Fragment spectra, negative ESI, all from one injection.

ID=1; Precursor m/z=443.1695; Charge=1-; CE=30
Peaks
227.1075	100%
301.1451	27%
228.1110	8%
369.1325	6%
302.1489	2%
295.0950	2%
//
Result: Tentative formulas, best first: C24H27O8- 0.84; C25H23N4O4- 0.08. Assuming C24H27O8-: fragments: 369.1325 C21H21O6-, 301.1451 C18H21O4-, 227.1075 C15H15O2-. Observed at 651 s.

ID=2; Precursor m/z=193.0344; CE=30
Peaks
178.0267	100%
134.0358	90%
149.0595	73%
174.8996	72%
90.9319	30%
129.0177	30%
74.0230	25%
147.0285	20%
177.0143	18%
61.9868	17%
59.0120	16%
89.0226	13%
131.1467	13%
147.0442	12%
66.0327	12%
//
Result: Ion formula probably C6H9O7-. The spectrum may be mixed. Observed at 653 s.

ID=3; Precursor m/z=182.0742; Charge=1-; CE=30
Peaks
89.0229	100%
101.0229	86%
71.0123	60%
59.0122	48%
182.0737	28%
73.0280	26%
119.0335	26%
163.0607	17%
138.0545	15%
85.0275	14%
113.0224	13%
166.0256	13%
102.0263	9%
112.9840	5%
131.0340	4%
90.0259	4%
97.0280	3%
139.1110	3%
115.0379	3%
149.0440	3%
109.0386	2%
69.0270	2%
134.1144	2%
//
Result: [M-H]- of C6H14O6; probably Mannitol, OCC(O)C(O)C(O)C(O)CO or a near isomer. The selected precursor is its M+1 isotope peak. Estimated probability 0.85. Observed at 657 s.

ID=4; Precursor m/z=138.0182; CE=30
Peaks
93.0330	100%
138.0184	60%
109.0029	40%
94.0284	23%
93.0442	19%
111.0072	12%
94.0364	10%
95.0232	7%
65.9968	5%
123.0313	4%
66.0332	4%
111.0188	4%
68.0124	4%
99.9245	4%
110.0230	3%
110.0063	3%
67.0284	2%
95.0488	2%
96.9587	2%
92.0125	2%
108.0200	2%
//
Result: C6H4NO3-; most likely C6H5NO3 as [M-H]-. No structure assigned. The spectrum may be mixed. Observed at 658 s.

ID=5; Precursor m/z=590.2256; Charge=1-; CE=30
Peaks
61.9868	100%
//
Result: Tentative formulas, best first: C29H36NO12- 0.15. Observed at 660 s.

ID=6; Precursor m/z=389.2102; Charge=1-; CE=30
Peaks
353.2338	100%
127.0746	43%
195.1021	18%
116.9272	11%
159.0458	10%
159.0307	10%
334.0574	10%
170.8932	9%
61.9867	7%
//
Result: Losses from the precursor: HCl to 353.2338. Tentative formulas, best first: C21H30ClN4O- 0.14. Observed at 660 s.

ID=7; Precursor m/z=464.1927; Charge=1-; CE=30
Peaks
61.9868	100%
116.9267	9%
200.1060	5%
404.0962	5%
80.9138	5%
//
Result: Tentative formulas, best first: C23H30NO9- 0.42; C16H34NO14- 0.09. Observed at 661 s.

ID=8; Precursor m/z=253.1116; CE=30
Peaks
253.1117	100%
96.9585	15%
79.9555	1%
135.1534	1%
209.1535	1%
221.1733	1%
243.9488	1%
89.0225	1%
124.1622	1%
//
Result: Tentative formulas, best first: C10H21O5S- 0.20. Observed at 673 s.

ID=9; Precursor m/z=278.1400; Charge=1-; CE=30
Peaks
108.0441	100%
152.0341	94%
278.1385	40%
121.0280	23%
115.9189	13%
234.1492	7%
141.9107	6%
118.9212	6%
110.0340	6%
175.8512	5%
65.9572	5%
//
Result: Tentative formulas, best first: C15H20NO4- 0.78. Top candidate: [M-H]- of C15H21NO4. Assuming C15H20NO4-: fragment formulas: 234.1492 C14H20NO2-, 152.0341 C7H6NO3-, 121.0280 C7H5O2-, 108.0441 C6H6NO-. Observed at 674 s.

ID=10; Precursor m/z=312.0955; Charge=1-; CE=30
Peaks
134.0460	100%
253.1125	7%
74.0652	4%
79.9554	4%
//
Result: Ion formula probably C11H14N5O6-. Estimated probability 0.51. Observed at 678 s.
Chance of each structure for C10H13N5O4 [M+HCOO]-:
  Adenosine, Nc1ncnc2c1ncn2C1OC(CO)C(O)C1O 0.38
  not listed 0.62

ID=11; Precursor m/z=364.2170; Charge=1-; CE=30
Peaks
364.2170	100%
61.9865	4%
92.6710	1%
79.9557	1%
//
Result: Ion formula probably C17H34NO5S-. This scan alone may not settle the call. Estimated probability 0.70. Observed at 687 s.

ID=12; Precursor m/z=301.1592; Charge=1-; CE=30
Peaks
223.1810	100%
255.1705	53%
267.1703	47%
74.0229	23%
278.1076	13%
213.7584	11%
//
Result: Losses from the precursor: H2S to 267.1703. Small ions: 74.0229 C2H4NO2-. Tentative formulas, best first: C14H25N2O3S- 0.14. Observed at 689 s.

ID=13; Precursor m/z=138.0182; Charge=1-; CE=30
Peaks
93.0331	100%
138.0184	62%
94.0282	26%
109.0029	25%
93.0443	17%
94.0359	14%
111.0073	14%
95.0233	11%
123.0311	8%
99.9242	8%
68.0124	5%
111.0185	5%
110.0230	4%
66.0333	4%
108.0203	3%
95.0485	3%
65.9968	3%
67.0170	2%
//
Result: C6H4NO3-; most likely C6H5NO3 as [M-H]-. No structure assigned. The spectrum may be mixed. Observed at 689 s.

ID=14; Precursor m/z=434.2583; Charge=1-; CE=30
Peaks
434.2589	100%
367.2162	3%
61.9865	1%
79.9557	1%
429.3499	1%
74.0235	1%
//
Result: Small ions: 74.0235 C2H4NO2-. Tentative formulas, best first: C21H40NO6S- 0.17. Observed at 689 s.

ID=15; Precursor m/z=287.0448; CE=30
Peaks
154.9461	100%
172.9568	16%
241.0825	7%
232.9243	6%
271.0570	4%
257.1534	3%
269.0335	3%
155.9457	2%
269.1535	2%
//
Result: Likely inorganic or metal-containing ion. Estimated probability 0.80. Observed at 690 s.

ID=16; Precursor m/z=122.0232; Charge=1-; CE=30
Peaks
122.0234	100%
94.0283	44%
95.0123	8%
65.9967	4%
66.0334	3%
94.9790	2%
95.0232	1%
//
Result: C6H4NO2-; most likely C6H5NO2 as [M-H]-. No structure assigned. Estimated probability 0.89. Observed at 691 s.
Assigned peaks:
  65.9967 C3NO-
  66.0334 C4H4N-
  94.0283 C5H4NO-
  95.0123 C5H3O2-
  122.0234 C6H4NO2- (precursor)

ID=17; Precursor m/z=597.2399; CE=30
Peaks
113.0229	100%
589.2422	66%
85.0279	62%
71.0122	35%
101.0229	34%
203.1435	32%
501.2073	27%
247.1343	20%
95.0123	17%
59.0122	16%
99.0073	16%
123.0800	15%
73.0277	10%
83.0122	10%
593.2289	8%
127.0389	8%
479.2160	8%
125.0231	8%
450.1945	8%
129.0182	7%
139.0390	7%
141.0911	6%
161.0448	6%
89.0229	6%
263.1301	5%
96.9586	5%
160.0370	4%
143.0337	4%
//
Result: Likely multiply charged ion. Another ion of the same compound would help confirm this. Estimated probability 0.90. Observed at 691 s.

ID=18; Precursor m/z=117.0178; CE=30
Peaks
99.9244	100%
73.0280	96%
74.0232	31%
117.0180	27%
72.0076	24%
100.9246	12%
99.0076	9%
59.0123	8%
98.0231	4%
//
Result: The ion is C4H5O4-. This scan alone may not settle the call. The spectrum may be mixed. Observed at 692 s.

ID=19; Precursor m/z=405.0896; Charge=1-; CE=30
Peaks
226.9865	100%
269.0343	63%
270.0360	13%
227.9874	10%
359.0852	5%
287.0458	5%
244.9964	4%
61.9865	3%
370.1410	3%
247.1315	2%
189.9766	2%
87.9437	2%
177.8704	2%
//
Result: Tentative formulas, best first: C19H15F2N2O6- 0.29. Observed at 701 s.

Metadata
Organism or sample type: Mus musculus
MS platform: Thermo Q Exactive Orbitrap
Study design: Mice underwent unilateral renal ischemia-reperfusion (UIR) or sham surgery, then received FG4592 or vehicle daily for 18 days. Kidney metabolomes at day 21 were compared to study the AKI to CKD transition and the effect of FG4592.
Material: kidney
Treatment: unilateral ischemia-reperfusion (UIR)
Method: negative mode
Time: day 21 after surgery
Strain: C57BL/6
Dataset: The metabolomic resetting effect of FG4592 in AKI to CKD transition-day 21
